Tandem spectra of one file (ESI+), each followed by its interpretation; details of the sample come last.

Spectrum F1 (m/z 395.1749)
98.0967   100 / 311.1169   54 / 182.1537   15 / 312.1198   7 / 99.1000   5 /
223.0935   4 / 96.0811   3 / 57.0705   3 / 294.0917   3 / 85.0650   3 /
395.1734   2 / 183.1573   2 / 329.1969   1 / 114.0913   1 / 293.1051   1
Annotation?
Low-mass fragments fit 98.0967 C6H12N+. Elutes at 3.4 min.

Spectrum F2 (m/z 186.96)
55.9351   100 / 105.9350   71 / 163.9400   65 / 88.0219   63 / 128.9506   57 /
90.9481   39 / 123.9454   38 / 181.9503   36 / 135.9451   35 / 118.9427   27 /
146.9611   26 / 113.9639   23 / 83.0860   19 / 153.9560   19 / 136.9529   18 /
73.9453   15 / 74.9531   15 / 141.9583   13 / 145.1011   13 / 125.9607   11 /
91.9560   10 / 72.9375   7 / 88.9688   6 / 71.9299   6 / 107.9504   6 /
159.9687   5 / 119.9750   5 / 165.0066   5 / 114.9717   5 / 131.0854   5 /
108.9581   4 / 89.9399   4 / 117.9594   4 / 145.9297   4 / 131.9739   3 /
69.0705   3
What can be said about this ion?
Reads as inorganic or metal-containing ion. Elutes at 3.4 min.

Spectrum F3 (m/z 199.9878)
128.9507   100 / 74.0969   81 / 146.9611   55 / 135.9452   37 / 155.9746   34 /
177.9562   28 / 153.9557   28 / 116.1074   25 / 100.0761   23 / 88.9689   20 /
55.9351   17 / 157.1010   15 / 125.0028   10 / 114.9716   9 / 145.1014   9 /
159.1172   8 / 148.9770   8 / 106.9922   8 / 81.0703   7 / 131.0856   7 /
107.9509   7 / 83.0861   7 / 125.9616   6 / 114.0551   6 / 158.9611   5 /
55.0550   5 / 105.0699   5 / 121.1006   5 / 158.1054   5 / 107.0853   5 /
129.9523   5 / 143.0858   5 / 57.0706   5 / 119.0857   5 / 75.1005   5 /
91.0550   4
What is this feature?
Reads as iron adduct ion (FeC5H8N2O3+). Elutes at 3.4 min.

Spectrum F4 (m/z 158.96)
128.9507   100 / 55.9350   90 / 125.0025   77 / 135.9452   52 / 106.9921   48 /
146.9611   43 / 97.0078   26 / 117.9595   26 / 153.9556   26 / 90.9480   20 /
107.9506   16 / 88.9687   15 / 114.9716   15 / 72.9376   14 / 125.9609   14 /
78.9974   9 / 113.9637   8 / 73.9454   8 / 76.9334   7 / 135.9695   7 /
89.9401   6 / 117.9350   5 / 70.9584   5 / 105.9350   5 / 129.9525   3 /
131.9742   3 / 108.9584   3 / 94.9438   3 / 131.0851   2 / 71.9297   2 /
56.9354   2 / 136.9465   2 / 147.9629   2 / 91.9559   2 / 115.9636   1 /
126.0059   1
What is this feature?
Reads as inorganic or metal-containing ion. Elutes at 3.4 min.

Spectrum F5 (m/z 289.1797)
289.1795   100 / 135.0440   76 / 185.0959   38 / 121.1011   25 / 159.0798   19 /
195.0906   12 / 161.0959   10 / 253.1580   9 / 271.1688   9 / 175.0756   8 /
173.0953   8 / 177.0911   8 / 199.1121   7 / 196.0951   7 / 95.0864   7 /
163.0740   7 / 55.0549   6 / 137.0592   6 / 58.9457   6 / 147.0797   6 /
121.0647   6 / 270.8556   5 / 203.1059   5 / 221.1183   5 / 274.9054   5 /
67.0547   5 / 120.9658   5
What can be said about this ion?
Low-mass fragments fit 121.0647 C8H9O+, 67.0547 C5H7+, 55.0549 C4H7+. Elutes at 3.5 min.

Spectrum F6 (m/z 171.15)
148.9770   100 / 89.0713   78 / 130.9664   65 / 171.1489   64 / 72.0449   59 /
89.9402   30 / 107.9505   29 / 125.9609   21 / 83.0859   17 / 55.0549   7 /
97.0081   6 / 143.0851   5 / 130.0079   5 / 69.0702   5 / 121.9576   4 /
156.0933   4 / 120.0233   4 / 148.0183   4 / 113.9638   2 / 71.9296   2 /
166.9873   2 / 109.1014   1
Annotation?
Low-mass fragments fit 89.0713 C3H9N2O+, 83.0859 C6H11+, 72.0449 C3H6NO+, 55.0549 C4H7+. Elutes at 3.5 min.

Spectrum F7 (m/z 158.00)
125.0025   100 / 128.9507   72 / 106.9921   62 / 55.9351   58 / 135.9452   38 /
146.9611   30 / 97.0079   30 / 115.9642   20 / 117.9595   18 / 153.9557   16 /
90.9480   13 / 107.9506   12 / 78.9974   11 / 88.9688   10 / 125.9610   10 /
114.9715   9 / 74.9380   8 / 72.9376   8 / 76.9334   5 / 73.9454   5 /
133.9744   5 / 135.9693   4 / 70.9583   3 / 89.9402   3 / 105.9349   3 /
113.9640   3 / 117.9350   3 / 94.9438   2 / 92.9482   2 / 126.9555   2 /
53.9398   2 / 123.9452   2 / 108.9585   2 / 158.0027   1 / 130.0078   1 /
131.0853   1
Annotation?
Reads as inorganic or metal-containing ion. Elutes at 3.5 min.

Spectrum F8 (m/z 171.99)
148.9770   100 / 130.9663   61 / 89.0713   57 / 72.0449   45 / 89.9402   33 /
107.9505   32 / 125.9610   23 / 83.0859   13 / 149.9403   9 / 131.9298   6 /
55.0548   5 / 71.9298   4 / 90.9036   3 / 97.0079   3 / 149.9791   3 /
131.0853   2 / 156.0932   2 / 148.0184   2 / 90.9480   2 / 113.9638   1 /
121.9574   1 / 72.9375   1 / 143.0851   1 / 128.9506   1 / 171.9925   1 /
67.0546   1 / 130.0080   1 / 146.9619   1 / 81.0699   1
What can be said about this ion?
Reads as inorganic or metal-containing ion. Elutes at 3.5 min.

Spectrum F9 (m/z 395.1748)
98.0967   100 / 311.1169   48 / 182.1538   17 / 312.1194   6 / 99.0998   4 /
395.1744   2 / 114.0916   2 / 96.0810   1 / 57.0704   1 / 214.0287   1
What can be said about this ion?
Low-mass fragments fit 98.0967 C6H12N+. Elutes at 3.5 min.

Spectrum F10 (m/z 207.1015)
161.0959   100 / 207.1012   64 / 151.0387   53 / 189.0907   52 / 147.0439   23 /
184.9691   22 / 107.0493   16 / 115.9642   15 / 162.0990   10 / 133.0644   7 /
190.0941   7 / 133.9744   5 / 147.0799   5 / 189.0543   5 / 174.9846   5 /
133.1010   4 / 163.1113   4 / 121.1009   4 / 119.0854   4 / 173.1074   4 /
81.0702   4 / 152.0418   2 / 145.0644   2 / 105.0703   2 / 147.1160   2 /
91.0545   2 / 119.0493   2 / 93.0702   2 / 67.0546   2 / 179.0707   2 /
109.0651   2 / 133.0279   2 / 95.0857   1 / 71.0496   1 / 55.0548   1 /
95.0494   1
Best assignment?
Low-mass fragments fit 107.0493 C7H7O+. Elutes at 3.5 min.

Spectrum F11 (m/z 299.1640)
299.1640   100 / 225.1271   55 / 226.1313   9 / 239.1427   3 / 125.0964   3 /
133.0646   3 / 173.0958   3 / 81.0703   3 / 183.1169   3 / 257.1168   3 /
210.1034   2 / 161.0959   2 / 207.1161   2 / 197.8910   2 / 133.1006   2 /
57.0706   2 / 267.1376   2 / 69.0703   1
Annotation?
Low-mass fragments fit 125.0964 C8H13O+. Elutes at 3.5 min.

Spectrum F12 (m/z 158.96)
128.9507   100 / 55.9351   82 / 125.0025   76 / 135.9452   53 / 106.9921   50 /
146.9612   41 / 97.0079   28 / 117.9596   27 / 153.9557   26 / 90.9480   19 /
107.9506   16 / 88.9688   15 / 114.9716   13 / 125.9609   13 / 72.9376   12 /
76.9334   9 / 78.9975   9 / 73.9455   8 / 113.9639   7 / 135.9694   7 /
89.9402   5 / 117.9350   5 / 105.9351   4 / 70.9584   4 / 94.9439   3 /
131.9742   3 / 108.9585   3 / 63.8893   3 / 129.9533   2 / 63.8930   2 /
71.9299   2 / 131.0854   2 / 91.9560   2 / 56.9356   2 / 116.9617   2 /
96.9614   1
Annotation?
Reads as inorganic or metal-containing ion. Elutes at 3.5 min.

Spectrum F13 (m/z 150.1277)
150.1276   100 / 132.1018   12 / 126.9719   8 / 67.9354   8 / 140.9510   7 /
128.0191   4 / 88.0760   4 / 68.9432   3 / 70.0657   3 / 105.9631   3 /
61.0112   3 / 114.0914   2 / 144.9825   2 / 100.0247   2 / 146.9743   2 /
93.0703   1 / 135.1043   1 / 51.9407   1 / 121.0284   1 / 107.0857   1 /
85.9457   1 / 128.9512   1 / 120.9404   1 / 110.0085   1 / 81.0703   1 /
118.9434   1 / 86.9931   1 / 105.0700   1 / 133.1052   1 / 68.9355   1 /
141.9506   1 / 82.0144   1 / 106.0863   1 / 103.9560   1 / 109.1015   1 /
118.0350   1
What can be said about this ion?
Low-mass fragments fit 109.1015 C8H13+, 107.0857 C8H11+, 105.0700 C8H9+, 93.0703 C7H9+, 81.0703 C6H9+, 70.0657 C4H8N+. Often a marker: 70.0657 (proline immonium); isomers are possible. Elutes at 3.5 min.

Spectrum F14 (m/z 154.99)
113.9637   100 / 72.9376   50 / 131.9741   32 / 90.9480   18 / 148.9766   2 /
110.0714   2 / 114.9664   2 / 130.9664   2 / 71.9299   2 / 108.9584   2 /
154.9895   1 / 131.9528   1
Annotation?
Reads as inorganic or metal-containing ion. Elutes at 3.5 min.

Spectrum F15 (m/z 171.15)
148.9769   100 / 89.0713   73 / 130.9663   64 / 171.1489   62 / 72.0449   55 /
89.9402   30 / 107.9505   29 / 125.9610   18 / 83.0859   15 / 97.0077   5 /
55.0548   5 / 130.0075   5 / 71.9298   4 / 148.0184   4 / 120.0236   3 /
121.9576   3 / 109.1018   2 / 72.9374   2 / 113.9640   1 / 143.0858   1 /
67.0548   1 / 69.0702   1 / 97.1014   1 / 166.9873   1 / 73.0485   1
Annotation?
Low-mass fragments fit 89.0713 C3H9N2O+, 83.0859 C6H11+, 72.0449 C3H6NO+, 55.0548 C4H7+. Elutes at 3.5 min.

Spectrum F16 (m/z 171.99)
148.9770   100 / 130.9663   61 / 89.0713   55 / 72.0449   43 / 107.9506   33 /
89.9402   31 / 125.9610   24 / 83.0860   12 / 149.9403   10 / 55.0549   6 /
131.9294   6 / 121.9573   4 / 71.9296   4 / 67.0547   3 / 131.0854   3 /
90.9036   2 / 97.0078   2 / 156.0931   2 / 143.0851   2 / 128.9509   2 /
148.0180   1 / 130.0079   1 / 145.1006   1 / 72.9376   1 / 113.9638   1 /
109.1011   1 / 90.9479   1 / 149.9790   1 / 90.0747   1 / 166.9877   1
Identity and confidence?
Reads as inorganic or metal-containing ion. Elutes at 3.5 min.

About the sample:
Organism: Euphorbiaceae
MS platform: Q-Exactive Plus
Preparation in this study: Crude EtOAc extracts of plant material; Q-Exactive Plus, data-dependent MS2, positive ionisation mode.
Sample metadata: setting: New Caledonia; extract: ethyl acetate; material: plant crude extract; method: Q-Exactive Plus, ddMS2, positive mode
Title: New Caledonian Euphorbiaceae part1
